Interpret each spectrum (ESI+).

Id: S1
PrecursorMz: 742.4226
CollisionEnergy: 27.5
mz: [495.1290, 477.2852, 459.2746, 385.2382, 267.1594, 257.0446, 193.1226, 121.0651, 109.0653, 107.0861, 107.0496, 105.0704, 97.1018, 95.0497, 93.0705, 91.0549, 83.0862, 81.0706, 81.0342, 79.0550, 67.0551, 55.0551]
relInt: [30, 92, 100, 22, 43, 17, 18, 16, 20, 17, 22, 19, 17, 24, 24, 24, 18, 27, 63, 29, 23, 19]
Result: By mass alone: 121.0651 C8H9O+, 109.0653 C7H9O+, 107.0861 C8H11+, 107.0496 C7H7O+, 105.0704 C8H9+, 97.1018 C7H13+, 95.0497 C6H7O+.

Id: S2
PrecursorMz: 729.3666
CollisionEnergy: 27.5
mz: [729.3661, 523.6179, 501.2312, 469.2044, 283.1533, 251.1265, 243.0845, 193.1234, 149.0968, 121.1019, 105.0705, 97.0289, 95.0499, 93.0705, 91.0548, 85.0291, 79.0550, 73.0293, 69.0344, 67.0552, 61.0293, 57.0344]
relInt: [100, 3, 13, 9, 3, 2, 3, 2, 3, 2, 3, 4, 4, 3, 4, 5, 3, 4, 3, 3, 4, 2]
ann: ["C34H58NaO15+ (precursor)", null, "C22H38NaO11+", "C21H34NaO10+", null, "C12H20NaO4+", "C9H16NaO6+", "C12H17O2+", "C10H13O+", "C9H13+", "C8H9+", "C5H5O2+", "C6H7O+", "C7H9+", "C7H7+", "C4H5O2+", "C6H7+", "C3H5O2+", "C4H5O+", "C5H7+", "C2H5O2+", "C3H5O+"]
Result: Tentative composition C34H58NaO15+. Confidence 0.77.

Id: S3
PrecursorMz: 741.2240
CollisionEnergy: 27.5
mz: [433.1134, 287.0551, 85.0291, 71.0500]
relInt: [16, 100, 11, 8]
ann: ["C21H21O10+", "C15H11O6+", "C4H5O2+", "C4H7O+"]
Result: Tentatively CC1OC(Oc2c(-c3ccc(O)cc3)oc3cc(OC4OC(CO)C(O)C(O)C4OC4OC(C)C(O)C(O)C4O)cc(O)c3c2=O)C(O)C(O)C1O or a related isomer (C33H40O19, [M+H]+). Class: Flavonoids. Confidence 0.53.
Ranked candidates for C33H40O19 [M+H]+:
- Kaempferol-3-Glucoside-2''-Rhamnoside-7-Rhamnoside, CC1OC(Oc2cc(O)c3c(=O)c(OC4OC(CO)C(O)C(O)C4OC4OC(C)C(O)C(O)C4O)c(-c4ccc(O)cc4)oc3c2)C(O)C(O)C1O: 0.16
- CC1OC(Oc2cc(O)c3c(=O)c(OC4OC(C)C(O)C(O)C4OC4OC(CO)C(O)C(O)C4O)c(-c4ccc(O)cc4)oc3c2)C(O)C(O)C1O: 0.10
- CC1OC(Oc2c(-c3ccc(O)cc3)oc3cc(OC4OC(CO)C(O)C(O)C4OC4OC(C)C(O)C(O)C4O)cc(O)c3c2=O)C(O)C(O)C1O: 0.09
- CC1OC(Oc2cc(O)c3c(=O)c(OC4OC(C)C(OC5OC(CO)C(O)C(O)C5O)C(O)C4O)c(-c4ccc(O)cc4)oc3c2)C(O)C(O)C1O: 0.08
- none of these: 0.57

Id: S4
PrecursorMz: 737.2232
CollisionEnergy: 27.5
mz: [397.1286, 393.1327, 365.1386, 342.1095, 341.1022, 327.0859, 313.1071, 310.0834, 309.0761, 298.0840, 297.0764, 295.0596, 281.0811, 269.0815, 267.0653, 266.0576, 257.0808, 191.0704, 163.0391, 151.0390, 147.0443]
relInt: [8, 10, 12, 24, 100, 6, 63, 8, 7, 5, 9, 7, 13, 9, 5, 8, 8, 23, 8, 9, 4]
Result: Tentative formulas, best first: C41H37O13+ (96% of fragment height). Top candidate: [M+H]+ of C41H36O13. Under C41H37O13+: assigned ions: 397.1286 C22H21O7+, 393.1327 C23H21O6+, 365.1386 C22H21O5+, 341.1022 C19H17O6+, 327.0859 C18H15O6+, 313.1071 C18H17O5+, 309.0761 C18H13O5+, 297.0764 C17H13O5+, 295.0596 C17H11O5+, 281.0811 C17H13O4+, 269.0815 C16H13O4+, 267.0653 C16H11O4+, 257.0808 C15H13O4+, 191.0704 C11H11O3+, 163.0391 C9H7O3+, 151.0390 C8H7O3+, 147.0443 C9H7O2+.

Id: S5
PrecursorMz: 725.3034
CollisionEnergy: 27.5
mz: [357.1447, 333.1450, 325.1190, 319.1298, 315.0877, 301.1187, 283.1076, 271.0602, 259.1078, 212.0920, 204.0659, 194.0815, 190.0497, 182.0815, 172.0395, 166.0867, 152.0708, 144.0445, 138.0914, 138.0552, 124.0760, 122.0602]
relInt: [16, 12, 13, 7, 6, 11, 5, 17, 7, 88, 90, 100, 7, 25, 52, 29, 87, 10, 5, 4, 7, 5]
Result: By mass alone: 166.0867 C9H12NO2+, 152.0708 C8H10NO2+, 138.0914 C8H12NO+, 124.0760 C7H10NO+, 122.0602 C7H8NO+. Tentative formulas, best first: C36H45N4O12+ (100% of fragment height).

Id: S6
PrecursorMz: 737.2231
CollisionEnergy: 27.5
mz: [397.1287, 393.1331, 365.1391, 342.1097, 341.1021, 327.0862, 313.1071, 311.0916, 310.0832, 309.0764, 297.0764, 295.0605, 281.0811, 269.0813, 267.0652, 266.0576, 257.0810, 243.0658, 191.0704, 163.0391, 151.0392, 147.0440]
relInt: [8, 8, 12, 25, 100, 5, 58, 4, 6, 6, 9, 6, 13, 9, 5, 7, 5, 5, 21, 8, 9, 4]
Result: Tentative formulas, best first: C41H37O13+ (100% of fragment height). Top candidate: [M+H]+ of C41H36O13. Under C41H37O13+: fragments: 397.1287 C22H21O7+, 393.1331 C23H21O6+, 365.1391 C22H21O5+, 341.1021 C19H17O6+, 327.0862 C18H15O6+, 313.1071 C18H17O5+, 311.0916 C18H15O5+, 309.0764 C18H13O5+, 297.0764 C17H13O5+, 295.0605 C17H11O5+, 281.0811 C17H13O4+, 269.0813 C16H13O4+, 267.0652 C16H11O4+, 257.0810 C15H13O4+, 243.0658 C14H11O4+, 191.0704 C11H11O3+, 163.0391 C9H7O3+, 151.0392 C8H7O3+, 147.0440 C9H7O2+.

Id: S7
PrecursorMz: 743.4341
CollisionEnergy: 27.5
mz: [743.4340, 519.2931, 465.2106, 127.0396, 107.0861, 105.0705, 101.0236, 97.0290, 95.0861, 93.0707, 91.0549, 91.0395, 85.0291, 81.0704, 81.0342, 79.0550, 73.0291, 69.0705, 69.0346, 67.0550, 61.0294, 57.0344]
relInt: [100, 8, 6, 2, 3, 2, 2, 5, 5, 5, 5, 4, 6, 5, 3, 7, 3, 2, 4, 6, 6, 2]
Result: By mass alone: 107.0861 C8H11+, 105.0705 C8H9+, 101.0236 C4H5O3+, 97.0290 C5H5O2+, 95.0861 C7H11+, 91.0395 C3H7O3+, 81.0704 C6H9+.

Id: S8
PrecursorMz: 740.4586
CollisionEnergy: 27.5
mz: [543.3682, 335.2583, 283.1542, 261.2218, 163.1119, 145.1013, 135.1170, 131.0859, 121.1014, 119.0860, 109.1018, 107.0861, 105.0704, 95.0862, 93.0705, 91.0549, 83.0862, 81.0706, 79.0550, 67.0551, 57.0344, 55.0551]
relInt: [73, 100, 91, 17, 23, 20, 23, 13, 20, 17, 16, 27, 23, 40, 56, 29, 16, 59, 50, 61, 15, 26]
ann: ["C33H51O6+", "C21H35O3+", "C15H23O5+", "C18H29O+", "C11H15O+", "C11H13+", "C10H15+", "C10H11+", "C9H13+", "C9H11+", "C8H13+", "C8H11+", "C8H9+", "C7H11+", "C7H9+", "C7H7+", "C6H11+", "C6H9+", "C6H7+", "C5H7+", "C3H5O+", "C4H7+"]
Result: Tentative composition C39H66NO12+. Confidence 0.64.

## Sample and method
Organism listed for the study: Amorpha fruticosa
Acquired on: Q Exactive
Study: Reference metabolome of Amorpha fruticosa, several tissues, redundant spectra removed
